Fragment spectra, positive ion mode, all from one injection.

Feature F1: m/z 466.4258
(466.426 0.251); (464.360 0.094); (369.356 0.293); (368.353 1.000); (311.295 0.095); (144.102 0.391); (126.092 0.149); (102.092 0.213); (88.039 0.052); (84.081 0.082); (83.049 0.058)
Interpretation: Ion formula probably C29H56NO3+. Estimated probability 0.64. Retention time: 21.8 min.
Peaks:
  m/z 466.426 C29H56NO3+ precursor
  m/z 368.353 C23H46NO2+ (C6H10O lost)
  m/z 311.295 C20H39O2+ (C9H17NO lost)
  m/z 144.102 C7H14NO2+
  m/z 126.092 C7H12NO+
  m/z 102.092 C5H12NO+
  m/z 88.039 C3H6NO2+
  m/z 84.081 C5H10N+
  m/z 83.049 C5H7O+
Candidates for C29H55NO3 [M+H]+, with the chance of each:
  CCCCCCCCCCCCCCCCCC(=O)OCCN1C(C)(C)CC(=O)CC1(C)C (in silico) 0.14
  not listed 0.86

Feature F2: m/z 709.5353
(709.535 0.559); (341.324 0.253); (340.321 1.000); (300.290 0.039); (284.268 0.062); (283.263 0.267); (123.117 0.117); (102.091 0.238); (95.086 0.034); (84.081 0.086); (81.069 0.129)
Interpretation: Fragments with one fitting formula: 123.117 C9H15+, 84.081 C5H10N+, 81.069 C6H9+. Formula: undetermined. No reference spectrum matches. Retention time: 19.9 min.

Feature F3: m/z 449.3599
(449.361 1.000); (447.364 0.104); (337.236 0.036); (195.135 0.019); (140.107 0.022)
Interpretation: Ion formula probably C26H50NaO4+. Retention time: 22.4 min.

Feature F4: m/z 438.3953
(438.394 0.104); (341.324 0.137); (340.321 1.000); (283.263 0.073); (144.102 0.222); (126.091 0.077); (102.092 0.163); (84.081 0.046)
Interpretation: Ion formula probably C27H52NO3+. Estimated probability 0.73. Retention time: 20.0 min.
Peaks:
  m/z 438.394 C27H52NO3+ precursor
  m/z 340.321 C21H42NO2+ (C6H10O lost)
  m/z 283.263 C18H35O2+ (C9H17NO lost)
  m/z 144.102 C7H14NO2+
  m/z 126.091 C7H12NO+
  m/z 102.092 C5H12NO+
  m/z 84.081 C5H10N+
Candidates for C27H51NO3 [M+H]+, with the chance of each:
  CCCCCCCCCCCCCCCC(=O)OCCN1C(C)(C)CC(=O)CC1(C)C (in silico) 0.13
  not listed 0.87

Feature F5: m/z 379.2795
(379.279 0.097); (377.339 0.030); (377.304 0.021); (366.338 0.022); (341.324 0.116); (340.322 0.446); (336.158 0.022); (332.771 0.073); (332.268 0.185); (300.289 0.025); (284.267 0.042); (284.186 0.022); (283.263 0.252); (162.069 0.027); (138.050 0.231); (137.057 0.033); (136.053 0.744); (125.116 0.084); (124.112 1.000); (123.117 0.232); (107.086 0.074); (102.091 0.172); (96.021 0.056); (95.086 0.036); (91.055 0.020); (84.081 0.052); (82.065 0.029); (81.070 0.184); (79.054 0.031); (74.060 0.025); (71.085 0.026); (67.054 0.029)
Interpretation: Fragments with one fitting formula: 124.112 C8H14N+, 123.117 C9H15+, 107.086 C8H11+, 84.081 C5H10N+, 81.070 C6H9+. Formula: undetermined. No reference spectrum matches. Retention time: 21.3 min.

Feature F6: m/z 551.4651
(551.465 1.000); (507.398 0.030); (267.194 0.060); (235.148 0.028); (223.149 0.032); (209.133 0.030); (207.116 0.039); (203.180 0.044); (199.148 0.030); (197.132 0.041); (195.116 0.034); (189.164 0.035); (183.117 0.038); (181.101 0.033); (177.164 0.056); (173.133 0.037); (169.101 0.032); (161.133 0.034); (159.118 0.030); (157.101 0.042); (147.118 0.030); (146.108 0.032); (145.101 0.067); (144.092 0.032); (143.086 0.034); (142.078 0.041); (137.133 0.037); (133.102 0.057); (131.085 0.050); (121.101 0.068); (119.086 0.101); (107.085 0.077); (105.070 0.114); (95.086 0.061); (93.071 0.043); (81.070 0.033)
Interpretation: Fragments with one fitting formula: 173.133 C13H17+, 169.101 C13H13+, 161.133 C12H17+, 159.118 C12H15+, 157.101 C12H13+, 147.118 C11H15+, 145.101 C11H13+, 143.086 C11H11+, 137.133 C10H17+, 133.102 C10H13+, 131.085 C10H11+, 121.101 C9H13+, 119.086 C9H11+, 107.085 C8H11+, 105.070 C8H9+, 95.086 C7H11+, 93.071 C7H9+, 81.070 C6H9+. Formula candidates: C34H63O5+ (95% of fragment height). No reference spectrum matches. Retention time: 24.4 min.

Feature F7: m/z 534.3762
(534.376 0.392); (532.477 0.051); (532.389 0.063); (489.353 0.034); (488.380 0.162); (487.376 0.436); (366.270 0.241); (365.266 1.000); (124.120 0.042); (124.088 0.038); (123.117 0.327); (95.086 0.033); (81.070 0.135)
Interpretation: Ion formula probably C29H53NNaO6+. Estimated probability 0.63. Retention time: 22.5 min.
Peaks:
  m/z 534.376 C29H53NNaO6+ precursor
  m/z 365.266 C20H38NaO4+ (C9H15NO2 lost)
  m/z 123.117 C9H15+
  m/z 81.070 C6H9+

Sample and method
Source: Pseudo-nitzschia multistriata
Acquired on: Bruker Daltonics maXis series
Preparation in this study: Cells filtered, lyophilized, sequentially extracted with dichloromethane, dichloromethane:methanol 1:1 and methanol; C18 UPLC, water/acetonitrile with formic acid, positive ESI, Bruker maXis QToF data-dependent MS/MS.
Run details: material: cell pellet endo-metabolites; medium: artificial sea water
Data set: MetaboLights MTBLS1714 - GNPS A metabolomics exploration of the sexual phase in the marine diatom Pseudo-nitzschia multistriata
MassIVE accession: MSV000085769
